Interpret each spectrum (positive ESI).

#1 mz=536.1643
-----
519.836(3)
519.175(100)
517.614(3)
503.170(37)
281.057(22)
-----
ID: Reads as siloxane background ion. This scan alone may not settle the call. Observed at 79.6 min.

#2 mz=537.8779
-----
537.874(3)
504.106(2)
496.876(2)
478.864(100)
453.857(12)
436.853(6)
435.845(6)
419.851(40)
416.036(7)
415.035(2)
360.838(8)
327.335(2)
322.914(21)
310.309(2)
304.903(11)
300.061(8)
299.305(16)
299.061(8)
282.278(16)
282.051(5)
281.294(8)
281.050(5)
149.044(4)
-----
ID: Reads as inorganic or metal-containing ion. Observed at 79.6 min.

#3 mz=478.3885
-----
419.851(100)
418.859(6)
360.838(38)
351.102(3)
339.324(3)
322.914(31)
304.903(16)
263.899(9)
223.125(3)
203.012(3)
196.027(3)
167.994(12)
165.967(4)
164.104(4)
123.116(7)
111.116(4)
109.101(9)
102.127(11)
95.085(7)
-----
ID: Fragments with one fitting formula: 109.101 C8H13+, 102.127 C6H16N+, 95.085 C7H11+. Formula: undetermined. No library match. Observed at 79.7 min.

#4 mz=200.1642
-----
200.164(40) "C11H22NO2+ (precursor)"
158.152(3)
158.117(100) "C8H16NO2+ (loss of C3H6)"
140.126(23)
140.106(10) "C8H14NO+ (loss of C3H8O)"
139.122(37)
116.107(80) "C6H14NO+ (loss of C5H8O)"
99.080(2)
98.096(15) "C6H12N+"
97.076(4)
-----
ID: Likely formula C11H21NO2 ([M+H]+, ion C11H22NO2+). Observed at 79.8 min.

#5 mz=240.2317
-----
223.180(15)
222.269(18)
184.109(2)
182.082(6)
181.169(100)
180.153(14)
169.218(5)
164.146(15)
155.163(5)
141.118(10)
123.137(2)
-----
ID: Best ion formula, uncertain: C15H30NO+. This scan alone may not settle the call. Much of the strong signal is not assigned to this ion. Observed at 79.9 min.

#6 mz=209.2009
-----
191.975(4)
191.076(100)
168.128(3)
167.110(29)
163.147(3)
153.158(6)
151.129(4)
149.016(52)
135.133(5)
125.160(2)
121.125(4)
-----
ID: Composition C13H25N2+; not identified further. This scan alone may not settle the call. Much of the strong signal is not assigned to this ion. Observed at 80.3 min.

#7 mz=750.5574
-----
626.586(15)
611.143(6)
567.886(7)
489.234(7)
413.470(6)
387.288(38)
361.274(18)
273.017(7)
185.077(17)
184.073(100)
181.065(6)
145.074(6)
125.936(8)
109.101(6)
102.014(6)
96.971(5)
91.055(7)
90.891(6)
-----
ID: Fragments with one fitting formula: 109.101 C8H13+, 91.055 C7H7+. Formula: undetermined. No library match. Observed at 80.3 min.

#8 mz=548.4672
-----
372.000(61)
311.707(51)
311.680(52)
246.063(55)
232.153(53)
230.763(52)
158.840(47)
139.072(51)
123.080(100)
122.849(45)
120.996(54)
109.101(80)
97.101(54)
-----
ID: Best ion formula, uncertain: C34H62NO4+. This scan alone may not settle the call. Observed at 80.4 min.

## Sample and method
Organism or sample type: Homo sapiens
Acquired on: LTQ Orbitrap Velos
Time: 36 h
Method: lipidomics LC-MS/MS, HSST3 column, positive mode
Material: primary lung fibroblasts
Treatment: icMERS-CoV infection
Title: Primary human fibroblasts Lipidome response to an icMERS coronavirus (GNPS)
